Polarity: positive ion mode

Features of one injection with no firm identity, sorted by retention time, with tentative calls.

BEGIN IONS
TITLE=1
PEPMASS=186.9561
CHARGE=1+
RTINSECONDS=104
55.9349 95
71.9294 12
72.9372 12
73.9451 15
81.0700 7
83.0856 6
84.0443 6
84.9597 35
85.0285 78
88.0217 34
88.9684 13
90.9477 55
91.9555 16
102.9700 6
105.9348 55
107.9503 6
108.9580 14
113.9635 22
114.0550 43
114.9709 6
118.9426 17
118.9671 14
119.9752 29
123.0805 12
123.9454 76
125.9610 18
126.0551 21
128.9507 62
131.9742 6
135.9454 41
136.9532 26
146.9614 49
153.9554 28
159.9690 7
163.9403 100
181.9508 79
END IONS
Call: Likely inorganic or metal-containing ion.

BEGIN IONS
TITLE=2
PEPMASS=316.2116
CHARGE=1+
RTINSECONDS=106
76.0762 6 C3H10NO+
105.0335 7 C7H5O+
116.1069 84 C6H14NO+
123.1169 23 C9H15+ (C7H15NO5 lost)
149.0598 39 C9H9O2+ (C7H21NO3 lost)
150.0635 11
159.0656 9 C7H11O4+ (C9H19NO lost)
180.9383 6
216.1234 40 C10H18NO4+ (C6H12O lost)
232.9282 7
250.9377 7
316.2105 100 C16H30NO5+ (precursor)
END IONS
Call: Tentatively COC(=O)CCC(=O)OCCN1C(C)(C)CC(O)CC1(C)C (C16H29NO5, [M+H]+).
Candidates for C16H29NO5 [M+H]+, with the chance of each: COC(=O)CCC(=O)OCCN1C(C)(C)CC(O)CC1(C)C: 56% | C=C(CC(=O)OC)OOCCN1C(C)(C)CC(O)CC1(C)C: 4% | not listed: 40%

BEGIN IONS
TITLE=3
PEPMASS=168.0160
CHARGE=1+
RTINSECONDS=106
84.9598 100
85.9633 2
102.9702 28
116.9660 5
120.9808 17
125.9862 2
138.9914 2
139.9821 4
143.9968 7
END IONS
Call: Likely inorganic or metal-containing ion.

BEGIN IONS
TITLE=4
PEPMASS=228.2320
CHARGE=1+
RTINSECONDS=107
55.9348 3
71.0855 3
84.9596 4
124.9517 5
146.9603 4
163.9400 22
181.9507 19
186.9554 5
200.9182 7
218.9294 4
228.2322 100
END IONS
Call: Likely inorganic or metal-containing ion.

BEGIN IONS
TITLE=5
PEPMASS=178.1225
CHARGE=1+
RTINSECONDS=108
55.9349 3
56.9652 8
58.0656 19 C3H8N+ (C8H8O lost)
59.0734 2
72.9372 2
84.9594 2
88.0216 16
90.9475 4
91.0541 18 C7H7+ (C4H9NO lost)
113.9636 7
118.0863 4
119.0020 2
119.0491 53 C8H7O+ (C3H9N lost)
120.0525 3
128.9505 3
129.9513 2
131.9744 9
132.0811 2 C9H10N+ (C2H6O lost)
132.9594 2
132.9693 4
134.9842 2
137.9864 2
141.9585 2
150.0146 3
150.9800 3
154.9418 2
155.9747 14
159.9692 3
172.9405 4
172.9543 14
178.1226 100 C11H16NO+ (precursor)
END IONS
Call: Ion C11H16NO+, likely [M+H]+ of C11H15NO; structure open.

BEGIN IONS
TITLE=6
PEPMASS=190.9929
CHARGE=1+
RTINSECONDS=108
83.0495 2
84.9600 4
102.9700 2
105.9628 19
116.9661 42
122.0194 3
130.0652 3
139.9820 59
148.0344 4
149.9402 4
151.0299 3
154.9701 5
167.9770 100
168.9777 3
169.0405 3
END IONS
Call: Likely inorganic or metal-containing ion.

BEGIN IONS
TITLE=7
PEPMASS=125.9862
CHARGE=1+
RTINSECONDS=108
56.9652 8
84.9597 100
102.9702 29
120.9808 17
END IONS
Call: Reads as calcium adduct ion (CaC3H4NO2+).

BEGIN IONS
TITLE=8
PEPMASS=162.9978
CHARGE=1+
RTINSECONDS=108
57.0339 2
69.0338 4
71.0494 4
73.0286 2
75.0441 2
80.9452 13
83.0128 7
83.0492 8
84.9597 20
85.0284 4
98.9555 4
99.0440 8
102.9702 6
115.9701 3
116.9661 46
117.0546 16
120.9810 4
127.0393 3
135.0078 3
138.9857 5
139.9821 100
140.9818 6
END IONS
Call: Likely inorganic or metal-containing ion. A better scan would help confirm this.
